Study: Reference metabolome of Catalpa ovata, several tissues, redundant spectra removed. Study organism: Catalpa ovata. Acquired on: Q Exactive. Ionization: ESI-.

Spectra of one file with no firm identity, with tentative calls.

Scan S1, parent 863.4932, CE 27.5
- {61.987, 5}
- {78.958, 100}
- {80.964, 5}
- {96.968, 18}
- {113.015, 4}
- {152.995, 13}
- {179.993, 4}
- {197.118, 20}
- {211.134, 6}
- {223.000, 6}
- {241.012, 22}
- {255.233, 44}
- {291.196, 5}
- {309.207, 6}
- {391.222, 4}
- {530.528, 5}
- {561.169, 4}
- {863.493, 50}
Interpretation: Best ion formula, uncertain: C43H76O15P-.

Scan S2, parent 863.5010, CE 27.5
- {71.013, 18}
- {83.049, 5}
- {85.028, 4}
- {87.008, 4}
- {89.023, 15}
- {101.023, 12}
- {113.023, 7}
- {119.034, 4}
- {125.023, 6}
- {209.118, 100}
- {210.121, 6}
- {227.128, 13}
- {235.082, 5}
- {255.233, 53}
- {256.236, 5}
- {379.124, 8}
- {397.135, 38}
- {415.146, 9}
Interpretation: Best ion formula, uncertain: C43H75O17-.
Annotated peaks: 415.146 = C15H27O13- | 397.135 = C15H25O12- | 379.124 = C15H23O11- | 255.233 = C16H31O2- | 235.082 = C9H15O7- | 227.128 = C12H19O4- | 209.118 = C12H17O3-

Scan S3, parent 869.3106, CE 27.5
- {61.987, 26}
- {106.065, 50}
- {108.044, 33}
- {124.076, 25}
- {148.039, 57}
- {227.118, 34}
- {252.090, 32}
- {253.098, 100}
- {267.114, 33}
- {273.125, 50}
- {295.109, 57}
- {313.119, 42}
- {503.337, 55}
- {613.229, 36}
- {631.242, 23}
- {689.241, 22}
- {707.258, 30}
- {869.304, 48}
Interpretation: Mass differences fit C6H10O5 to 707.258. No confident formula. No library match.

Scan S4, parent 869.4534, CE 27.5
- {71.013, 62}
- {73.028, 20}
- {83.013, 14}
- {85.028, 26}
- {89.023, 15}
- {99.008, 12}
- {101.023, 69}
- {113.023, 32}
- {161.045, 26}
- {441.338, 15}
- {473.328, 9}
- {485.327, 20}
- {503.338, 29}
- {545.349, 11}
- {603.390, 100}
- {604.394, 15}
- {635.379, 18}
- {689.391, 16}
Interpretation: Ion C44H69O17-, likely [M-H]- of C44H70O17; structure open.

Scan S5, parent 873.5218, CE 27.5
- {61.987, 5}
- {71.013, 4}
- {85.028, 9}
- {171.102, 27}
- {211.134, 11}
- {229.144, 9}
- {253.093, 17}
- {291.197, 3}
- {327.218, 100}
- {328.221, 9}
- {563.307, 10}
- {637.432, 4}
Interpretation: Best ion formula, uncertain: C45H77O16-.
Annotated peaks: 563.307 = C27H47O12- | 327.218 = C18H31O5- | 253.093 = C9H17O8- | 229.144 = C12H21O4- | 211.134 = C12H19O3- | 171.102 = C9H15O3-

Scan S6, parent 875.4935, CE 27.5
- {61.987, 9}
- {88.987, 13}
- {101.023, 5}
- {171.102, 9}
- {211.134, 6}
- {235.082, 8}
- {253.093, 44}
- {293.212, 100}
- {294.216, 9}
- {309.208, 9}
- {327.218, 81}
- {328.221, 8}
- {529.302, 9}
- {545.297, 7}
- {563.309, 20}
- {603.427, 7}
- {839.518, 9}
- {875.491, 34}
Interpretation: Best ion formula, uncertain: C45H76ClO14-.
Annotated peaks: 875.491 = C45H76ClO14- precursor | 839.518 = C45H75O14- | 603.427 = C36H59O7- | 563.309 = C27H47O12- | 545.297 = C27H45O11- | 529.302 = C27H45O10- | 327.218 = C18H31O5- | 309.208 = C18H29O4- | 293.212 = C18H29O3- | 253.093 = C9H17O8- | 235.082 = C9H15O7- | 211.134 = C12H19O3- | 171.102 = C9H15O3-

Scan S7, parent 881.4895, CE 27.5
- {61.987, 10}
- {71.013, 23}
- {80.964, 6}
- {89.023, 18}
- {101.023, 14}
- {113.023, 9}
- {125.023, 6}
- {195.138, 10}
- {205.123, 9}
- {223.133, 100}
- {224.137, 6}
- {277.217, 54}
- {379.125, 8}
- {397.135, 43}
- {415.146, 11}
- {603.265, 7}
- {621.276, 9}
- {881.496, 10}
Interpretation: Best ion formula, uncertain: C46H73O16-.
Annotated peaks: 881.496 = C46H73O16- precursor | 621.276 = C28H45O15- | 603.265 = C28H43O14- | 415.146 = C15H27O13- | 397.135 = C15H25O12- | 379.125 = C15H23O11- | 277.217 = C18H29O2- | 223.133 = C13H19O3- | 205.123 = C13H17O2- | 195.138 = C12H19O2-

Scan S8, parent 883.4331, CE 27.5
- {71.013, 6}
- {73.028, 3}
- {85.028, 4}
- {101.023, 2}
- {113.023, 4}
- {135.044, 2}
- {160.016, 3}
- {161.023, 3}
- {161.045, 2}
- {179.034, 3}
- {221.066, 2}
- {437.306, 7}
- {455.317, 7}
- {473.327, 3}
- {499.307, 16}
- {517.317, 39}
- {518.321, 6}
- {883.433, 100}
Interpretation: Ion C44H67O18-, likely [M-H]- of C44H68O18; structure open.
Annotated peaks: 883.433 = C44H67O18- precursor | 517.317 = C30H45O7- | 499.307 = C30H43O6- | 473.327 = C29H45O5- | 455.317 = C29H43O4- | 437.306 = C29H41O3- | 221.066 = C8H13O7- | 161.045 = C6H9O5-

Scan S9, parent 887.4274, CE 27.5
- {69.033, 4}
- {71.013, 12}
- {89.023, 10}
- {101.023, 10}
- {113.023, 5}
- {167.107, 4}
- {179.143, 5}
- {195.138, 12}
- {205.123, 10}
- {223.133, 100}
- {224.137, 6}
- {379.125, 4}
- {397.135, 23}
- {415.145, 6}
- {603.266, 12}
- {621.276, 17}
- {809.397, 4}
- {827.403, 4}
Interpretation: Best ion formula, uncertain: C43H67O19-.
Annotated peaks: 621.276 = C28H45O15- | 603.266 = C28H43O14- | 415.145 = C15H27O13- | 397.135 = C15H25O12- | 379.125 = C15H23O11- | 223.133 = C13H19O3- | 205.123 = C13H17O2- | 195.138 = C12H19O2- | 179.143 = C12H19O-

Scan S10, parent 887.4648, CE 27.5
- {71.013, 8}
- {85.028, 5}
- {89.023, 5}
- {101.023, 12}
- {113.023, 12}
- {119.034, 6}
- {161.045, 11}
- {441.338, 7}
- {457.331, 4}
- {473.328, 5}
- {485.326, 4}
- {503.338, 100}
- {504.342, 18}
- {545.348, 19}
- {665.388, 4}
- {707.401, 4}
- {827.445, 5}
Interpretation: [M+CH3COO]- of C42H68O16; a weak lead is CC1(C)CCC2(C(=O)OC3OC(CO)C(O)C(O)C3OC3OC(CO)C(O)C(O)C3O)CCC3(C)C(=CCC4C5(C)CC(O)C(O)C(C)(CO)C5CCC43C)C2C1O or something close to it.
Annotated peaks: 827.445 = C42H67O16- | 707.401 = C38H59O12- | 545.348 = C32H49O7- | 503.338 = C30H47O6- | 485.326 = C30H45O5- | 473.328 = C29H45O5- | 441.338 = C29H45O3- | 161.045 = C6H9O5-
Possible structures for C42H68O16 [M+CH3COO]- (probability): 0.22 CC1(C)CCC2(C(=O)OC3OC(CO)C(O)C(O)C3OC3OC(CO)C(O)C(O)C3O)CCC3(C)C(=CCC4C5(C)CC(O)C(O)C(C)(CO)C5CCC43C)C2C1O | 0.78 not listed

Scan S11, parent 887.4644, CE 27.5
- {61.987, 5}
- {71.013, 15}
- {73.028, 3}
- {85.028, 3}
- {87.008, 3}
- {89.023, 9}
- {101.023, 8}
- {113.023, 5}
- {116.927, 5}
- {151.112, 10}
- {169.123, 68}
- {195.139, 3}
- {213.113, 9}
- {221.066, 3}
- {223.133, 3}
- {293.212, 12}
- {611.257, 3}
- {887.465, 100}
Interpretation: Best ion formula, uncertain: C44H71O18-.
Annotated peaks: 887.465 = C44H71O18- precursor | 611.257 = C26H43O16- | 293.212 = C18H29O3- | 223.133 = C13H19O3- | 221.066 = C8H13O7- | 213.113 = C11H17O4- | 195.139 = C12H19O2- | 169.123 = C10H17O2-

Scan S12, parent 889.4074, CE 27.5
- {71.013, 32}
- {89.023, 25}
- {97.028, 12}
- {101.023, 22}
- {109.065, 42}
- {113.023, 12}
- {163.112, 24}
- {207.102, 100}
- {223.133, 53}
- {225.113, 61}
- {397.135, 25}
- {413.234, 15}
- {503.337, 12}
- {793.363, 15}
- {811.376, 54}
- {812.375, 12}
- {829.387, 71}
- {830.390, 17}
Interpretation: Best ion formula, uncertain: C42H65O20-.
Annotated peaks: 829.387 = C40H61O18- | 811.376 = C40H59O17- | 503.337 = C30H47O6- | 413.234 = C25H33O5- | 397.135 = C15H25O12- | 225.113 = C12H17O4- | 223.133 = C13H19O3- | 207.102 = C12H15O3-

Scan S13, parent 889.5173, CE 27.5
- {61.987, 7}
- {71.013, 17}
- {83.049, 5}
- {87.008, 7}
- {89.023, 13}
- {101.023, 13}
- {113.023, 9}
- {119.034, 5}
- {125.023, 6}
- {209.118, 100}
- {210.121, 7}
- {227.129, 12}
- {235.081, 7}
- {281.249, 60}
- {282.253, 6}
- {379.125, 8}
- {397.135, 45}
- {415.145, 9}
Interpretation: Best ion formula, uncertain: C45H77O17-.
Annotated peaks: 415.145 = C15H27O13- | 397.135 = C15H25O12- | 379.125 = C15H23O11- | 281.249 = C18H33O2- | 227.129 = C12H19O4- | 209.118 = C12H17O3- | 119.034 = C4H7O4-

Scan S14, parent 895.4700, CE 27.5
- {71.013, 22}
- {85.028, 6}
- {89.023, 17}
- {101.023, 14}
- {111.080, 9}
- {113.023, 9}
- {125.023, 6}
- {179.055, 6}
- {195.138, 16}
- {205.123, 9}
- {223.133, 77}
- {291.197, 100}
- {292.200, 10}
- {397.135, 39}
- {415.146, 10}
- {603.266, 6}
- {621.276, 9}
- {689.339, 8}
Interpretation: Best ion formula, uncertain: C46H71O17-.
Annotated peaks: 689.339 = C33H53O15- | 621.276 = C28H45O15- | 603.266 = C28H43O14- | 415.146 = C15H27O13- | 397.135 = C15H25O12- | 291.197 = C18H27O3- | 223.133 = C13H19O3- | 205.123 = C13H17O2- | 195.138 = C12H19O2- | 179.055 = C6H11O6-

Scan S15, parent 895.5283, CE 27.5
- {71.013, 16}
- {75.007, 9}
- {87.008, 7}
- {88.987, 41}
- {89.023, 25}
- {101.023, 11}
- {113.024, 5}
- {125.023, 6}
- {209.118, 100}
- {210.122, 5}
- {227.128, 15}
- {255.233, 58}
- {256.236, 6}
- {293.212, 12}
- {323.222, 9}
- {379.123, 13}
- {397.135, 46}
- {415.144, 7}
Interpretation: Best ion formula, uncertain: C44H79O18-.
Annotated peaks: 397.135 = C15H25O12- | 323.222 = C19H31O4- | 293.212 = C18H29O3- | 255.233 = C16H31O2- | 227.128 = C12H19O4- | 209.118 = C12H17O3- | 113.024 = C5H5O3-

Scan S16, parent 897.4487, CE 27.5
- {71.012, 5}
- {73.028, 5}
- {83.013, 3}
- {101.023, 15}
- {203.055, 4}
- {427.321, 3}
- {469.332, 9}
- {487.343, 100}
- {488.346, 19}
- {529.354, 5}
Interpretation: Ion C45H69O18-, likely [M-H]- of C45H70O18; structure open.
Annotated peaks: 529.354 = C32H49O6- | 487.343 = C30H47O5- | 469.332 = C30H45O4- | 203.055 = C8H11O6-

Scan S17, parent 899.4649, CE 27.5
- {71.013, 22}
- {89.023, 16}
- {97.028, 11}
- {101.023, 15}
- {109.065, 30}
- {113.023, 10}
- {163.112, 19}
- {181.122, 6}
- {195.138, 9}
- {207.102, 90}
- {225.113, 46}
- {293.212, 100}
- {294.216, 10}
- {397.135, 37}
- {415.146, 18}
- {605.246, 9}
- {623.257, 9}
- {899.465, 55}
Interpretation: Best ion formula, uncertain: C45H71O18-.
Annotated peaks: 899.465 = C45H71O18- precursor | 623.257 = C27H43O16- | 605.246 = C27H41O15- | 415.146 = C15H27O13- | 397.135 = C15H25O12- | 293.212 = C18H29O3- | 225.113 = C12H17O4- | 207.102 = C12H15O3- | 195.138 = C12H19O2- | 163.112 = C11H15O-

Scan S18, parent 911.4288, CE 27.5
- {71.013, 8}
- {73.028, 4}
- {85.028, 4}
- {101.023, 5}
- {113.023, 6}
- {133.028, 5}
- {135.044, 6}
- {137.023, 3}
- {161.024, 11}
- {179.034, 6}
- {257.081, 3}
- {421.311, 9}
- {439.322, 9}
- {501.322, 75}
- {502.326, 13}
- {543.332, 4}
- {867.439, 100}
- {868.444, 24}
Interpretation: Best ion formula, uncertain: C45H67O19-.
Annotated peaks: 867.439 = C44H67O17- | 501.322 = C30H45O6- | 439.322 = C29H43O3- | 421.311 = C29H41O2- | 179.034 = C9H7O4- | 161.024 = C9H5O3- | 135.044 = C8H7O2-

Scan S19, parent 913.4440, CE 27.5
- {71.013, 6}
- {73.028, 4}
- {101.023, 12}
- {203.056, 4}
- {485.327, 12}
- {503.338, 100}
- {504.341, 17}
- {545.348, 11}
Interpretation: Ion C45H69O19-, likely [M-H]- of C45H70O19; structure open.
Annotated peaks: 545.348 = C32H49O7- | 503.338 = C30H47O6- | 485.327 = C30H45O5- | 203.056 = C8H11O6-

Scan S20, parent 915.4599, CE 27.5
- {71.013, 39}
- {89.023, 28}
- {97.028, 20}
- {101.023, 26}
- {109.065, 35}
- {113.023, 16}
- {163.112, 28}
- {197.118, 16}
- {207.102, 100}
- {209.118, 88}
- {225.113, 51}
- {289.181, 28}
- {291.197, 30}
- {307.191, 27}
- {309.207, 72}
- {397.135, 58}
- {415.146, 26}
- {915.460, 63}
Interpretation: Best ion formula, uncertain: C45H71O19-.
Annotated peaks: 915.460 = C45H71O19- precursor | 415.146 = C15H27O13- | 397.135 = C15H25O12- | 309.207 = C18H29O4- | 307.191 = C18H27O4- | 291.197 = C18H27O3- | 289.181 = C18H25O3- | 225.113 = C12H17O4- | 209.118 = C12H17O3- | 207.102 = C12H15O3- | 197.118 = C11H17O3- | 163.112 = C11H15O-

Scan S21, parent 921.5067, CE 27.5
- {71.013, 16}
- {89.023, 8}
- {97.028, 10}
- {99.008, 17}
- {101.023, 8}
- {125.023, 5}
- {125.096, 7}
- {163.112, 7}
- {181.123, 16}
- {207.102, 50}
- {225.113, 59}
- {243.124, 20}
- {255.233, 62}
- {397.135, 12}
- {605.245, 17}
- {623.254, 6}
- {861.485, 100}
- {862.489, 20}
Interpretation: Best ion formula, uncertain: C45H77O19-.
Annotated peaks: 861.485 = C43H73O17- | 623.254 = C27H43O16- | 605.245 = C27H41O15- | 397.135 = C15H25O12- | 255.233 = C16H31O2- | 243.124 = C12H19O5- | 225.113 = C12H17O4- | 207.102 = C12H15O3- | 181.123 = C11H17O2- | 163.112 = C11H15O-

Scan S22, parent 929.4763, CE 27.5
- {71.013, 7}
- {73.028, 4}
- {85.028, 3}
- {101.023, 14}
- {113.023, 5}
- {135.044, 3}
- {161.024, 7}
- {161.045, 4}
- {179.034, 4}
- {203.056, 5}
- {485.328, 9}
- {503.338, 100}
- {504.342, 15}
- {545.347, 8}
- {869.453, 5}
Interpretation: Best ion formula, uncertain: C46H73O19-.
Annotated peaks: 869.453 = C44H69O17- | 545.347 = C32H49O7- | 503.338 = C30H47O6- | 485.328 = C30H45O5- | 203.056 = C8H11O6- | 161.024 = C9H5O3-

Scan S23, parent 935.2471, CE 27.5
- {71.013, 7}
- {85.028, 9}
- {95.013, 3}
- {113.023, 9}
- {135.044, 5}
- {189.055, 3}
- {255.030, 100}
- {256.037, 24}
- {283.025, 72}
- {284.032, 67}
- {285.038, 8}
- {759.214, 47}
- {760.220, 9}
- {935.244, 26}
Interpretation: Ion C42H47O24-, likely [M+CH3COO]- of C40H44O22; structure open.
Annotated peaks: 935.244 = C42H47O24- precursor | 759.214 = C36H39O18- | 284.032 = C15H8O6-• | 256.037 = C14H8O5-• | 135.044 = C8H7O2-

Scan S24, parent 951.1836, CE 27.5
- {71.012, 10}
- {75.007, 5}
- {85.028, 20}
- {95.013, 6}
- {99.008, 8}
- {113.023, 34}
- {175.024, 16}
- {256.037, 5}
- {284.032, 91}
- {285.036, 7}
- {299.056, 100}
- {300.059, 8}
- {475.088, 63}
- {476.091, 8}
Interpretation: Best ion formula, uncertain: C44H39O24-.
Annotated peaks: 475.088 = C22H19O12- | 299.056 = C16H11O6- | 284.032 = C15H8O6-•

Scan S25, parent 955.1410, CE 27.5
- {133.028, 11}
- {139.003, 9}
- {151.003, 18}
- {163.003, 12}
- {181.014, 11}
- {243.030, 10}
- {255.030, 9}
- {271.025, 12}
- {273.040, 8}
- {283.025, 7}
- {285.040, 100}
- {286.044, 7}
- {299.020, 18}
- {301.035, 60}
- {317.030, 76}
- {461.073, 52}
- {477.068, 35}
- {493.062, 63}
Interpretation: Best ion formula, uncertain: C42H35O26-.
Annotated peaks: 493.062 = C21H17O14- | 477.068 = C21H17O13- | 461.073 = C21H17O12- | 317.030 = C15H9O8- | 301.035 = C15H9O7- | 285.040 = C15H9O6- | 273.040 = C14H9O6- | 243.030 = C13H7O5- | 181.014 = C8H5O5-
